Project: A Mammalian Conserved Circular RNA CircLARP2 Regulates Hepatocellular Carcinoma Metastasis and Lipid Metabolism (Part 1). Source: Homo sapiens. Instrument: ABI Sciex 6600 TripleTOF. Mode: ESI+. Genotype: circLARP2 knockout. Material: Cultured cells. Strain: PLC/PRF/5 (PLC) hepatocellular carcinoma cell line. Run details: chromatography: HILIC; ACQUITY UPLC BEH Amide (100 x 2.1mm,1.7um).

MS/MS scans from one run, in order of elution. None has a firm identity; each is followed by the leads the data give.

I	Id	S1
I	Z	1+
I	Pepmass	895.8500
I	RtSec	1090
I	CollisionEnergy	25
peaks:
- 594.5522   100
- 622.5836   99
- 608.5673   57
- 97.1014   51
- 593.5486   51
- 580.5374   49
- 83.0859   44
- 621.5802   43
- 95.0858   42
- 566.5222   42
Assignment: Composition C56H112NO6+; not identified further. What was isolated is the M+1 isotope of that ion. The spectrum may be mixed.

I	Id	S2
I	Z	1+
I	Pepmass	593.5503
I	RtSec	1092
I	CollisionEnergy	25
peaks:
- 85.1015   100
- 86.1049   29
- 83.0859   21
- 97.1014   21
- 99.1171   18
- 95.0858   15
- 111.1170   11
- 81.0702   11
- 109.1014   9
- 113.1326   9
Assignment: Candidate ion formulas, none certain: C38H73O4+, score 0.57. If C38H73O4+: fragments: 113.1326 C8H17+, 111.1170 C8H15+, 109.1014 C8H13+, 99.1171 C7H15+, 97.1014 C7H13+, 95.0858 C7H11+, 85.1015 C6H13+, 83.0859 C6H11+, 81.0702 C6H9+. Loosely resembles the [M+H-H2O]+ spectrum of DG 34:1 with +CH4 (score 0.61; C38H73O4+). The spectrum may be mixed.

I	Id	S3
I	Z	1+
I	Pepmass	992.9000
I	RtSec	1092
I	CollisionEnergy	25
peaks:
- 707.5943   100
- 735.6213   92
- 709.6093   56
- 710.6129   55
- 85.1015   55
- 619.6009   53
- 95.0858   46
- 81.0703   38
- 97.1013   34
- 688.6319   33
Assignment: Fragments with one fitting formula: 97.1013 C7H13+, 95.0858 C7H11+, 85.1015 C6H13+, 81.0703 C6H9+.

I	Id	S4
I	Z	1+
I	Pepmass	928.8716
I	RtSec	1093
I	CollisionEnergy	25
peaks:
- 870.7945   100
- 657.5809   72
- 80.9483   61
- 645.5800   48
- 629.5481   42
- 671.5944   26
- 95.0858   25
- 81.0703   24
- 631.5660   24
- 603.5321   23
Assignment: Fragments with one fitting formula: 95.0858 C7H11+, 81.0703 C6H9+.

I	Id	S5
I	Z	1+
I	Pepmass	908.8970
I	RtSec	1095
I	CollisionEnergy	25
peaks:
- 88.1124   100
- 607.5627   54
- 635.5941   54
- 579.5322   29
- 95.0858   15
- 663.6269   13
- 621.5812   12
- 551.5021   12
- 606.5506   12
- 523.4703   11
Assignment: Fragments with one fitting formula: 95.0858 C7H11+, 88.1124 C5H14N+.

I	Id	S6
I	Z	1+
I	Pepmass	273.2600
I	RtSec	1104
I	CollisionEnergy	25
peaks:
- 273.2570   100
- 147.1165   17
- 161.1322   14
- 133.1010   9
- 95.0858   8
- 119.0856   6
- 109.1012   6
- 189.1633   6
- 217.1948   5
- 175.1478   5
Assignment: Not annotated.

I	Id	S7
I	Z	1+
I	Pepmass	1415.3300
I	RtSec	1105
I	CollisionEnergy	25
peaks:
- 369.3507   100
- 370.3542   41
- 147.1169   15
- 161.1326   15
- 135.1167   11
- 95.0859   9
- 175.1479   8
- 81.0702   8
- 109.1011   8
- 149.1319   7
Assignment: Fragments with one fitting formula: 161.1326 C12H17+, 147.1169 C11H15+, 135.1167 C10H15+, 109.1011 C8H13+, 95.0859 C7H11+, 81.0702 C6H9+.

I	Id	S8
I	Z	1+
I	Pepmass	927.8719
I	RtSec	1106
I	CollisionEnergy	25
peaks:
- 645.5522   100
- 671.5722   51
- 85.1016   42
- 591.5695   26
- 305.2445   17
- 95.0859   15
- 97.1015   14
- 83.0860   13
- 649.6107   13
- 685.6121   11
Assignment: Fragments with one fitting formula: 97.1015 C7H13+, 95.0859 C7H11+, 85.1016 C6H13+, 83.0860 C6H11+.

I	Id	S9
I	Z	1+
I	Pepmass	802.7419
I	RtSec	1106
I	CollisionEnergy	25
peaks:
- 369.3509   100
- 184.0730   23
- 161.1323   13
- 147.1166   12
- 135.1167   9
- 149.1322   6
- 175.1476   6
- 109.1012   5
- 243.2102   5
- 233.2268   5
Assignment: A weak lead: CE 28:4, C55H92O2, [M+NH4]+.
Peaks:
  369.3509 C27H45+
  243.2102 C18H27+
  233.2268 C17H29+
  175.1476 C13H19+
  161.1323 C12H17+
  149.1322 C11H17+
  147.1166 C11H15+
  135.1167 C10H15+
  109.1012 C8H13+

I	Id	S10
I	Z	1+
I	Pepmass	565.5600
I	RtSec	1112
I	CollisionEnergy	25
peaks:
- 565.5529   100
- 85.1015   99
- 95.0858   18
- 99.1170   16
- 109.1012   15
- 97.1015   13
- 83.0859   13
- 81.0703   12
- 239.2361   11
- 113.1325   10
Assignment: Fragments with one fitting formula: 113.1325 C8H17+, 109.1012 C8H13+, 99.1170 C7H15+, 97.1015 C7H13+, 95.0858 C7H11+, 85.1015 C6H13+, 83.0859 C6H11+, 81.0703 C6H9+.

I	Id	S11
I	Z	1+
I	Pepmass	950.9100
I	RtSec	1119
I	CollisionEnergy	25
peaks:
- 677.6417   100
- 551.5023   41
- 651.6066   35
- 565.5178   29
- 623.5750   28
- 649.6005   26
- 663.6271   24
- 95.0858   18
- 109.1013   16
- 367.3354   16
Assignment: Composition C60H120NO6+; not identified further. Class: Glycerolipids.
Peaks:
  663.6271 C43H83O4+
  565.5178 C36H69O4+
  551.5023 C35H67O4+
  367.3354 C27H43+
  109.1013 C8H13+
  95.0858 C7H11+

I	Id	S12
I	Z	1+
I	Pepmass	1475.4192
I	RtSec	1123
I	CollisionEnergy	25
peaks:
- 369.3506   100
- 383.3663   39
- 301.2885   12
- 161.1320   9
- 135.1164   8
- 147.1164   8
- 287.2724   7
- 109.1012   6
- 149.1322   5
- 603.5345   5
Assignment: Fragments with one fitting formula: 149.1322 C11H17+, 135.1164 C10H15+, 109.1012 C8H13+.

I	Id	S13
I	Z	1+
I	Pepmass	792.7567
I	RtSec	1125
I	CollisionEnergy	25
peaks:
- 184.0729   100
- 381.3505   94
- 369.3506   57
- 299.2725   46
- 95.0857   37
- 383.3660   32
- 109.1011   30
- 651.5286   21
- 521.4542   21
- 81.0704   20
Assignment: Fragments with one fitting formula: 109.1011 C8H13+, 95.0857 C7H11+, 81.0704 C6H9+.

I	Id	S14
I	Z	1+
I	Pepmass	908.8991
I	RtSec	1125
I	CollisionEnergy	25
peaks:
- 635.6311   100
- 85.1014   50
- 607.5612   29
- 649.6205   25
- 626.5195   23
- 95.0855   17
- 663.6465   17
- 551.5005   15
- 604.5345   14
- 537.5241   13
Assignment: Tentative composition C58H118NO5+.

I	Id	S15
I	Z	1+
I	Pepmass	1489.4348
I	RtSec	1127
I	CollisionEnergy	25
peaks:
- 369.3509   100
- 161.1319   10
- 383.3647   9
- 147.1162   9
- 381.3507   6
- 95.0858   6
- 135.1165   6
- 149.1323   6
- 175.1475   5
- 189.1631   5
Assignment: Fragments with one fitting formula: 149.1323 C11H17+, 135.1165 C10H15+, 95.0858 C7H11+.
